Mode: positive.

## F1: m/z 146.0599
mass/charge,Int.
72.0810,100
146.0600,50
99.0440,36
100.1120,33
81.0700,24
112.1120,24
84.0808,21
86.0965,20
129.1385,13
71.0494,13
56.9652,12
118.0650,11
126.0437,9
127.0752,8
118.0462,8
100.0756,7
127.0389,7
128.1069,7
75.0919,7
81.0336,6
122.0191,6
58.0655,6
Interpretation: The ion is C9H8NO+. This scan alone may not settle the call. Much of the strong signal is not assigned to this ion. tR 0.7 min.

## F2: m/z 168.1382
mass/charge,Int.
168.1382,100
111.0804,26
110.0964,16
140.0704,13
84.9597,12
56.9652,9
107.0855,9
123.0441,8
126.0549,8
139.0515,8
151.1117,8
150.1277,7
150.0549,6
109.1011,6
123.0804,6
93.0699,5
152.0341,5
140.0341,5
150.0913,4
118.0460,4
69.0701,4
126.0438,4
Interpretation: Tentative composition C10H18NO+. Another ion of the same compound would help confirm this. tR 0.7 min.

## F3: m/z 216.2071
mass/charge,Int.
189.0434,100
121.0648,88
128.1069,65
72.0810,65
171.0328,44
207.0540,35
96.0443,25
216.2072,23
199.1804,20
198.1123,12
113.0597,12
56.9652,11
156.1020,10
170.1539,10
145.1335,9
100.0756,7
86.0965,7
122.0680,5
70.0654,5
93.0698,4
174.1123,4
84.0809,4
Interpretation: The ion is C11H26N3O+. This scan alone may not settle the call. Much of the strong signal is not assigned to this ion. tR 0.7 min.

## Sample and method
Species: Homo sapiens
Instrument: Q Exactive
Study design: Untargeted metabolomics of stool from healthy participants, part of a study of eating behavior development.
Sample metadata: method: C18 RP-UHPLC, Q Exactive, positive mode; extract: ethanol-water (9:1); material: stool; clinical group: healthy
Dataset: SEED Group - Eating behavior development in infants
